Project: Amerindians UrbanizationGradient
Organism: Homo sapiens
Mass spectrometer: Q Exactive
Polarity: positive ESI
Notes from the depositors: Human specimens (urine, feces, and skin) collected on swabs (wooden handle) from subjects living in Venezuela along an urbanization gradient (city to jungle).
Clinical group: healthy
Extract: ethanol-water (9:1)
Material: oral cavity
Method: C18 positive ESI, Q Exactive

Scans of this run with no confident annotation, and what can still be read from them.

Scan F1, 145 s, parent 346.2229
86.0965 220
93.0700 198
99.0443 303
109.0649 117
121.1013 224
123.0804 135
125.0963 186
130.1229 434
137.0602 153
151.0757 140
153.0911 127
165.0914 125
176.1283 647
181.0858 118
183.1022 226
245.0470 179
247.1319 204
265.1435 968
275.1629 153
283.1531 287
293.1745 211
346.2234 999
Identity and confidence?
The ion is C17H32NO6+. This scan alone may not settle the call.
Annotated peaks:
  m/z 346.2234 C17H32NO6+ precursor
  m/z 293.1745 C17H25O4+ (2 H2O + NH3 lost)
  m/z 283.1531 C15H23O5+ (C2H9NO lost)
  m/z 275.1629 C17H23O3+ (H9NO3 lost)
  m/z 265.1435 C15H21O4+ (C2H11NO2 lost)
  m/z 247.1319 C15H19O3+ (C2H13NO3 lost)
  m/z 183.1022 C10H15O3+ (C7H17NO3 lost)
  m/z 181.0858 C10H13O3+ (C7H19NO3 lost)
  m/z 176.1283 C8H18NO3+ (C9H14O3 lost)
  m/z 165.0914 C10H13O2+ (C7H19NO4 lost)
  m/z 153.0911 C9H13O2+ (C8H19NO4 lost)
  m/z 151.0757 C9H11O2+ (C8H21NO4 lost)
  m/z 137.0602 C8H9O2+
  m/z 125.0963 C8H13O+
  m/z 123.0804 C8H11O+
  m/z 109.0649 C7H9O+
  m/z 99.0443 C5H7O2+
  m/z 93.0700 C7H9+

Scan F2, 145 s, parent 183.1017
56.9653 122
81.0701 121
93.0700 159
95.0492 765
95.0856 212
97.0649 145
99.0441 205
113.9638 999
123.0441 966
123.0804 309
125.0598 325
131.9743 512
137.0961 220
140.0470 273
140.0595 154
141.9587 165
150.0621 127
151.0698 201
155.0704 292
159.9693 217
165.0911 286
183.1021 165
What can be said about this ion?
Likely formula C10H14O3 ([M+H]+, ion C10H15O3+).
Annotated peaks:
  m/z 183.1021 C10H15O3+ precursor
  m/z 165.0911 C10H13O2+ (H2O lost)
  m/z 155.0704 C8H11O3+ (C2H4 lost)
  m/z 140.0470 C7H8O3+•
  m/z 137.0961 C9H13O+ (CH2O2 lost)
  m/z 125.0598 C7H9O2+ (C3H6O lost)
  m/z 123.0804 C8H11O+ (C2H4O2 lost)
  m/z 123.0441 C7H7O2+ (C3H8O lost)
  m/z 99.0441 C5H7O2+ (C5H8O lost)
  m/z 97.0649 C6H9O+ (C4H6O2 lost)
  m/z 95.0856 C7H11+ (C3H4O3 lost)
  m/z 95.0492 C6H7O+ (C4H8O2 lost)
  m/z 93.0700 C7H9+ (C3H6O3 lost)
  m/z 81.0701 C6H9+ (C4H6O3 lost)

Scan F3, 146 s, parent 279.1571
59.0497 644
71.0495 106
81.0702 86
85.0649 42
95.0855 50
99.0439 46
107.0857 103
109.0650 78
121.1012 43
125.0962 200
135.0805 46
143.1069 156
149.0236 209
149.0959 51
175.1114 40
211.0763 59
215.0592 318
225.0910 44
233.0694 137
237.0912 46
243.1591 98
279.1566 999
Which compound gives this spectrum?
Likely formula C14H24O4 ([M+Na]+, ion C14H24NaO4+).
Annotated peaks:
  m/z 279.1566 C14H24NaO4+ precursor
  m/z 243.1591 C13H23O4+ (CHNa lost)
  m/z 175.1114 C12H15O+ (C2H9NaO3 lost)
  m/z 149.0959 C10H13O+ (C4H11NaO3 lost)
  m/z 143.1069 C8H15O2+ (C6H9NaO2 lost)
  m/z 135.0805 C9H11O+ (C5H13NaO3 lost)
  m/z 125.0962 C8H13O+ (C6H11NaO3 lost)
  m/z 109.0650 C7H9O+ (C7H15NaO3 lost)
  m/z 107.0857 C8H11+ (C6H13NaO4 lost)
  m/z 99.0439 C5H7O2+ (C9H17NaO2 lost)
  m/z 95.0855 C7H11+ (C7H13NaO4 lost)
  m/z 85.0649 C5H9O+ (C9H15NaO3 lost)
  m/z 81.0702 C6H9+ (C8H15NaO4 lost)
  m/z 71.0495 C4H7O+
  m/z 59.0497 C3H7O+

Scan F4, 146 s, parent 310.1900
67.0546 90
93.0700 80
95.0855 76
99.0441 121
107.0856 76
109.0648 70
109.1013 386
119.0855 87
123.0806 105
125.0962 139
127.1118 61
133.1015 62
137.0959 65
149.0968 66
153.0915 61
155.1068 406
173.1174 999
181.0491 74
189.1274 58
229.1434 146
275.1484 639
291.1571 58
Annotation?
By mass alone: 149.0968 C10H13O+, 123.0806 C8H11O+, 119.0855 C9H11+, 109.1013 C8H13+, 107.0856 C8H11+, 95.0855 C7H11+, 93.0700 C7H9+, 67.0546 C5H7+.

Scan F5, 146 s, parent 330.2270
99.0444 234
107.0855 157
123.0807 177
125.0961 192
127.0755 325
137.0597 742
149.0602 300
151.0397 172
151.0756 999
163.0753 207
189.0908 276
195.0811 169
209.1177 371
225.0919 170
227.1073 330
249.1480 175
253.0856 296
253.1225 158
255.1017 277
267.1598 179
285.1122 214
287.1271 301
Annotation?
Best ion formula, uncertain: C17H32NO5+.
Annotated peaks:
  m/z 267.1598 C15H23O4+ (C2H9NO lost)
  m/z 249.1480 C15H21O3+ (C2H11NO2 lost)
  m/z 163.0753 C10H11O2+ (C7H21NO3 lost)
  m/z 151.0756 C9H11O2+ (C8H21NO3 lost)
  m/z 151.0397 C8H7O3+ (C9H25NO2 lost)
  m/z 149.0602 C9H9O2+ (C8H23NO3 lost)
  m/z 137.0597 C8H9O2+ (C9H23NO3 lost)
  m/z 127.0755 C7H11O2+
  m/z 125.0961 C8H13O+
  m/z 123.0807 C8H11O+
  m/z 107.0855 C8H11+
  m/z 99.0444 C5H7O2+

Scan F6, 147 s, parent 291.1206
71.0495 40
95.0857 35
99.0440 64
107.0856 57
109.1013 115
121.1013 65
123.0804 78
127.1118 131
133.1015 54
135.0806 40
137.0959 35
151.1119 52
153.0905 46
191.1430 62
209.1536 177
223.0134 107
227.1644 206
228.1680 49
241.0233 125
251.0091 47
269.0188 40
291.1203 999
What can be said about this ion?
Likely formula C14H20O5 ([M+Na]+, ion C14H20NaO5+). This scan alone may not settle the call.
Annotated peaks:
  m/z 291.1203 C14H20NaO5+ precursor
  m/z 153.0905 C9H13O2+ (C5H7NaO3 lost)
  m/z 151.1119 C10H15O+ (C4H5NaO4 lost)
  m/z 137.0959 C9H13O+ (C5H7NaO4 lost)
  m/z 135.0806 C9H11O+ (C5H9NaO4 lost)
  m/z 127.1118 C8H15O+ (C6H5NaO4 lost)
  m/z 123.0804 C8H11O+ (C6H9NaO4 lost)
  m/z 109.1013 C8H13+ (C6H7NaO5 lost)
  m/z 107.0856 C8H11+ (C6H9NaO5 lost)
  m/z 99.0440 C5H7O2+ (C9H13NaO3 lost)
  m/z 95.0857 C7H11+ (C7H9NaO5 lost)
  m/z 71.0495 C4H7O+

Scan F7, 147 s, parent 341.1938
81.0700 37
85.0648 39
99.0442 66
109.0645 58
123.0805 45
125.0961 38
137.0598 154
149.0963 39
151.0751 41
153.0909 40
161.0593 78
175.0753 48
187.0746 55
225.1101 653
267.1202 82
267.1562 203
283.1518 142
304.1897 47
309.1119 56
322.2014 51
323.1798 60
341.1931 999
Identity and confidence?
By mass alone: 149.0963 C10H13O+, 99.0442 C5H7O2+, 81.0700 C6H9+. Formula candidates: C16H30NaO6+ (88% of fragment height).

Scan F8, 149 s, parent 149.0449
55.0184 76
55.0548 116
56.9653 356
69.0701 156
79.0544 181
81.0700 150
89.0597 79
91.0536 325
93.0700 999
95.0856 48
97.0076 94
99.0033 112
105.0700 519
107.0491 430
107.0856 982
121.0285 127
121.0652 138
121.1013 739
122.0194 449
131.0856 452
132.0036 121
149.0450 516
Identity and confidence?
By mass alone: 91.0536 C7H7+, 89.0597 C4H9O2+, 79.0544 C6H7+, 55.0184 C3H3O+. Possible markers: 91.0536 (benzyl or tropylium).

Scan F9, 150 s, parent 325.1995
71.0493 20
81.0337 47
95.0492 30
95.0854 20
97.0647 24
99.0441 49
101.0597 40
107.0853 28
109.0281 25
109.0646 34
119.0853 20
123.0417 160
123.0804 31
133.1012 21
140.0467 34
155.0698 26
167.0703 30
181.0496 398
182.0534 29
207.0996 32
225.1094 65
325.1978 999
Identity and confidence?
By mass alone: 119.0853 C9H11+, 107.0853 C8H11+, 95.0854 C7H11+, 81.0337 C5H5O+.

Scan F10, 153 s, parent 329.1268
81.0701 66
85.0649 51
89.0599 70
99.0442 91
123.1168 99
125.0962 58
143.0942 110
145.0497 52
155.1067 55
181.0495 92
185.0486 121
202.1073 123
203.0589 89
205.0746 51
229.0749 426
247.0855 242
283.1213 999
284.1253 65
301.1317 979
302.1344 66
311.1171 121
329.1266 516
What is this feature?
Reads as metal adduct ion. This scan alone may not settle the call.

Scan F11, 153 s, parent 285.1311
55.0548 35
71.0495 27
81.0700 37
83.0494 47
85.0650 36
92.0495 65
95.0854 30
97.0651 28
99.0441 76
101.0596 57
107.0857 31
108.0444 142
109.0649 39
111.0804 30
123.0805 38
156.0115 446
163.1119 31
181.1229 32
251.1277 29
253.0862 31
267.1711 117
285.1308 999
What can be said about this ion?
Best ion formula, uncertain: C12H22NaO6+. This ion alone may not settle the call.

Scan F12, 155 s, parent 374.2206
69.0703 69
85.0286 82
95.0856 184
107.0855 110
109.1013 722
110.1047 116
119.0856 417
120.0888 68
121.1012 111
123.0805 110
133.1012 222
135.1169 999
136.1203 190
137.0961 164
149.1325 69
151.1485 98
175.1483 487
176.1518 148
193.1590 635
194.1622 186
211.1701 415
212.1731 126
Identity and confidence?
By mass alone: 151.1485 C11H19+, 149.1325 C11H17+, 135.1169 C10H15+, 119.0856 C9H11+, 109.1013 C8H13+, 107.0855 C8H11+, 95.0856 C7H11+, 85.0286 C4H5O2+, 69.0703 C5H9+.

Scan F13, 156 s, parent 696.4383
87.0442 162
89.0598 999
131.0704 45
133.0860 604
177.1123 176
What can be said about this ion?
Likely HO-PEG15-OH, OCCOCCOCCOCCOCCOCCOCCOCCOCCOCCOCCOCCOCCOCCOCCO (C30H62O16, [M+NH4]+).
Annotated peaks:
  m/z 177.1123 C8H17O4+ (piece *CCOCCOCCOCCO)
  m/z 131.0704 C6H11O3+
  m/z 89.0598 C4H9O2+ (piece *CCOCCO)
  m/z 87.0442 C4H7O2+
Structure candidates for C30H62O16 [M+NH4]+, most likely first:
  HO-PEG15-OH, OCCOCCOCCOCCOCCOCCOCCOCCOCCOCCOCCOCCOCCOCCOCCO 0.89
  none of these 0.11

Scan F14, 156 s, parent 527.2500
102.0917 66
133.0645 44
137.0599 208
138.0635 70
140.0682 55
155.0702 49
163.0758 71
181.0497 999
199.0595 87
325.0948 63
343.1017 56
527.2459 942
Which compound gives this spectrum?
Best ion formula, uncertain: C24H40NaO11+.
Annotated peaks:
  m/z 527.2459 C24H40NaO11+ precursor
  m/z 199.0595 C9H11O5+
  m/z 181.0497 C9H9O4+
  m/z 163.0758 C10H11O2+
  m/z 155.0702 C8H11O3+
  m/z 137.0599 C8H9O2+
  m/z 133.0645 C9H9O+

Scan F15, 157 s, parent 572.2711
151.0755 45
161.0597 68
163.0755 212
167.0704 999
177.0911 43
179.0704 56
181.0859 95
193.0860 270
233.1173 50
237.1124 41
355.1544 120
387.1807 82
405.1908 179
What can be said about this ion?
Tentatively Ssioriside, COc1cc(CC(CO)C(COC2OCC(O)C(O)C2O)Cc2cc(OC)c(O)c(OC)c2)cc(OC)c1O or a related isomer (C27H38O12, [M+NH4]+). Class: Lignan glycosides.
Annotated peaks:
  m/z 405.1908 C22H29O7+ (C5H13NO5 lost)
  m/z 237.1124 C13H17O4+
  m/z 233.1173 C14H17O3+
  m/z 193.0860 C11H13O3+
  m/z 181.0859 C10H13O3+
  m/z 179.0704 C10H11O3+
  m/z 177.0911 C11H13O2+
  m/z 167.0704 C9H11O3+
  m/z 163.0755 C10H11O2+
  m/z 161.0597 C10H9O2+
  m/z 151.0755 C9H11O2+
Structure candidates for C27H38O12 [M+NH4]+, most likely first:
  Ssioriside, COc1cc(CC(CO)C(COC2OCC(O)C(O)C2O)Cc2cc(OC)c(O)c(OC)c2)cc(OC)c1O 0.69
  none of these 0.31
